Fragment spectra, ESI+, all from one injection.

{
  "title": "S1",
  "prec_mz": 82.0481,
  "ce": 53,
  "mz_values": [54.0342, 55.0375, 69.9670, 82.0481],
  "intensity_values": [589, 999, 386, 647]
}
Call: Composition C4H5N2+; not identified further. The selected precursor is its M+1 isotope peak. Retention time: 1619 s.

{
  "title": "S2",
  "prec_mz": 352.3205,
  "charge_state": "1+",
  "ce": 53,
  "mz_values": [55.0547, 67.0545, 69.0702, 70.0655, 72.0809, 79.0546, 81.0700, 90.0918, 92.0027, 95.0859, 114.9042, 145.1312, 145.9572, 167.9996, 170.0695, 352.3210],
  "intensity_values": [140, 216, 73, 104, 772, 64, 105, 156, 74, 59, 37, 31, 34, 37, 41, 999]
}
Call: Tentatively 2-(dimethylamino)ethyl (9Z,12Z)-octadeca-9,12-dienoate, CCCCCC=CCC=CCCCCCCCC(=O)OCCN(C)C or a related isomer (C22H41NO2, [M+H]+). Class: Fatty Acyls. Retention time: 1619 s.
Assigned peaks: 55.0547 = C4H7+; 67.0545 = C5H7+; 69.0702 = C5H9+; 70.0655 = C4H8N+; 72.0809 = C4H10N+; 79.0546 = C6H7+; 81.0700 = C6H9+; 90.0918 = C4H12NO+; 95.0859 = C7H11+; 352.3210 = C22H42NO2+ precursor
Chance of each structure for C22H41NO2 [M+H]+: 2-(dimethylamino)ethyl (9Z,12Z)-octadeca-9,12-dienoate, CCCCCC=CCC=CCCCCCCCC(=O)OCCN(C)C, p=0.55; N-(1-hydroxybutan-2-yl)octadeca-9,12-dienamide, CCCCCC=CCC=CCCCCCCCC(=O)NC(CC)CO, p=0.05; none of these, p=0.40

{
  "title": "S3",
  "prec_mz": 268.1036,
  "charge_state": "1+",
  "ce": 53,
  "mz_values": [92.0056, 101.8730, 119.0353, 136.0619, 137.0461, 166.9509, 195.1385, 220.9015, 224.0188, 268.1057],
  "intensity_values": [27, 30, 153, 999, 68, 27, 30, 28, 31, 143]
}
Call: Likely Adenosine, Nc1ncnc2c1ncn2C1OC(CO)C(O)C1O (C10H13N5O4, [M+H]+). Class: Purine nucleosides. Retention time: 1619 s.
Assigned peaks: 119.0353 = C5H3N4+; 136.0619 = C5H6N5+ protonated adenine; 137.0461 = C5H5N4O+; 268.1057 = C10H14N5O4+ precursor
Chance of each structure for C10H13N5O4 [M+H]+: Adenosine, Nc1ncnc2c1ncn2C1OC(CO)C(O)C1O, p=0.84; none of these, p=0.16

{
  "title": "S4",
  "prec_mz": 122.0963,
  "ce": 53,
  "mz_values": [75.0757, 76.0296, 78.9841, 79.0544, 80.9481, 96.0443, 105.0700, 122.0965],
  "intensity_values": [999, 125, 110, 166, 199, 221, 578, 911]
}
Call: Composition C8H12N+; not identified further. The spectrum may be mixed. Retention time: 1619 s.

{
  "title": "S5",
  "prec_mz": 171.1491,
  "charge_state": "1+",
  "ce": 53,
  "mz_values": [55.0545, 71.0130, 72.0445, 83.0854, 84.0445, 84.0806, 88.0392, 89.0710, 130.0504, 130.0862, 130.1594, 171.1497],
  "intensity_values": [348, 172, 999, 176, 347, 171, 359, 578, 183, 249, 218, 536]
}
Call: Tentatively 3-Cyclohexyl-1,1-dimethylurea, CN(C)C(=O)NC1CCCCC1 (C9H18N2O, [M+H]+). Retention time: 1620 s.
Assigned peaks: 55.0545 = C4H7+; 72.0445 = C3H6NO+; 83.0854 = C6H11+; 84.0445 = C4H6NO+; 84.0806 = C5H10N+; 89.0710 = C3H9N2O+; 171.1497 = C9H19N2O+ precursor
Chance of each structure for C9H18N2O [M+H]+: 3-Cyclohexyl-1,1-dimethylurea, CN(C)C(=O)NC1CCCCC1, p=0.61; N,N,4,4,6-pentamethyl-5,6-dihydro-1,3-oxazin-2-amine, CC1CC(C)(C)N=C(N(C)C)O1, p=0.10; none of these, p=0.29

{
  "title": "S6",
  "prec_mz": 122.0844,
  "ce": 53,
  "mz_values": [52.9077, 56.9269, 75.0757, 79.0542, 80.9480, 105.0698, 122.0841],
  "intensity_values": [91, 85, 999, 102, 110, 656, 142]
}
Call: By mass alone: 79.0542 C6H7+. The spectrum may be mixed. Retention time: 1620 s.

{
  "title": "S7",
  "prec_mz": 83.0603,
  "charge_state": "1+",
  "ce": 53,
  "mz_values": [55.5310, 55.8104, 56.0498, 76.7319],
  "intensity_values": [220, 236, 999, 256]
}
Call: Likely formula C4H6N2 ([M+H]+, ion C4H7N2+). A better scan would help confirm this. Retention time: 1622 s.
Assigned peaks: 56.0498 = C3H6N+
Chance of each structure for C4H6N2 [M+H]+: Fomepizole, Cc1cn[nH]c1, p=0.33; 1-Methylimidazole, Cn1ccnc1, p=0.07; none of these, p=0.60

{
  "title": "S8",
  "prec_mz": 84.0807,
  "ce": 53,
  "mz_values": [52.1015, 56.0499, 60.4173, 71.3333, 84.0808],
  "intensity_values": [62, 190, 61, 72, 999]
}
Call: Composition C5H10N+; not identified further. A better scan would help confirm this. The spectrum may be mixed. Retention time: 1622 s.

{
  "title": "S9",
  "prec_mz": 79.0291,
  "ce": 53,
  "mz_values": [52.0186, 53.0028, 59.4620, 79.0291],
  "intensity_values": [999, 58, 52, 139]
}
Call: Likely formula C4H2N2 ([M+H]+, ion C4H3N2+). Retention time: 1622 s.
Assigned peaks: 52.0186 = C3H2N+; 79.0291 = C4H3N2+ precursor

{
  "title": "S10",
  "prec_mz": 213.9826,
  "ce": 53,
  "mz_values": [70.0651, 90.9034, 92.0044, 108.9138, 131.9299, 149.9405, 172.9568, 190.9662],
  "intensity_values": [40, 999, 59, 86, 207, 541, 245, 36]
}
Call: Likely inorganic or metal-containing ion. Retention time: 1623 s.

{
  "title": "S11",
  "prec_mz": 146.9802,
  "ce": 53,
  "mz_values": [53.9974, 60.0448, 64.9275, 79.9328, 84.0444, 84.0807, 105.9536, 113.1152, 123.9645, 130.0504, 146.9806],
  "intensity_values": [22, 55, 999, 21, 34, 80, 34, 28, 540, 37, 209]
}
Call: Likely inorganic or metal-containing ion. Retention time: 1625 s.

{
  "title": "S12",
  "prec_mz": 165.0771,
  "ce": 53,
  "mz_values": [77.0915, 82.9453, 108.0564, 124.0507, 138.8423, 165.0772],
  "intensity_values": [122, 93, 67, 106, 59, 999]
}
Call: Composition C7H9N4O+; not identified further. A better scan would help confirm this. Retention time: 1626 s.

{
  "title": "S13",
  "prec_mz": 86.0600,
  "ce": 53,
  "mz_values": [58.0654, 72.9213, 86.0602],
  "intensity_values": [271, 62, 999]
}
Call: Composition C4H8NO+; not identified further. A better scan would help confirm this. Retention time: 1626 s.
Assigned peaks: 58.0654 = C3H8N+; 86.0602 = C4H8NO+ precursor
Chance of each structure for C4H7NO [M+H]+: 1,3-dimethylaziridin-2-one, CC1C(=O)N1C, p=0.11; 3-ethylaziridin-2-one, CCC1NC1=O, p=0.04; none of these, p=0.85

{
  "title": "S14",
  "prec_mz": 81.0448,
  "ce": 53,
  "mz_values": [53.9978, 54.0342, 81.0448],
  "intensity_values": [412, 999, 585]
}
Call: Likely formula C4H4N2 ([M+H]+, ion C4H5N2+). Retention time: 1628 s.
Assigned peaks: 54.0342 = C3H4N+; 81.0448 = C4H5N2+ precursor
Chance of each structure for C4H4N2 [M+H]+: Pyrimidine, c1cncnc1, p=0.30; Pyrazine, c1cnccn1, p=0.12; Pyridazine, c1ccnnc1, p=0.06; none of these, p=0.52

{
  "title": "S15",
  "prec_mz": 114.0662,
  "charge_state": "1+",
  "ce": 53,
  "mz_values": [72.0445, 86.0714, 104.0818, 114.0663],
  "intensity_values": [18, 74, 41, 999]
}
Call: Likely Creatinine, CN1CC(=O)NC1=N (C4H7N3O, [M+H]+). Retention time: 1628 s.
Assigned peaks: 72.0445 = C3H6NO+; 86.0714 = C3H8N3+; 114.0663 = C4H8N3O+ precursor
Chance of each structure: Creatinine, CN1CC(=O)NC1=N as [M+H]+, p=0.71; Creatine, CN(CC(=O)O)C(=N)N as [M+H-H2O]+, p=0.05; none of these, p=0.24

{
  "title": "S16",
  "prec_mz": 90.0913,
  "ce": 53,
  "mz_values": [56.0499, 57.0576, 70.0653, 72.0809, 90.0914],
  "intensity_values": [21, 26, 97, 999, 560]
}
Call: Likely Dimethylethanolamine, CN(C)CCO (C4H11NO, [M+H]+). Class: Organonitrogen compounds. Retention time: 1629 s.
Assigned peaks: 72.0809 = C4H10N+; 90.0914 = C4H12NO+ precursor
Chance of each structure for C4H11NO [M+H]+: Dimethylethanolamine, CN(C)CCO, p=0.77; none of these, p=0.23

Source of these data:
Species: Mus musculus
Instrument: Thermo Q Exactive Orbitrap
Study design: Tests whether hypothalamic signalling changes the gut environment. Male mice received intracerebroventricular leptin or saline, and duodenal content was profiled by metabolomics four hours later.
Material: duodenum intestinal content
Sample: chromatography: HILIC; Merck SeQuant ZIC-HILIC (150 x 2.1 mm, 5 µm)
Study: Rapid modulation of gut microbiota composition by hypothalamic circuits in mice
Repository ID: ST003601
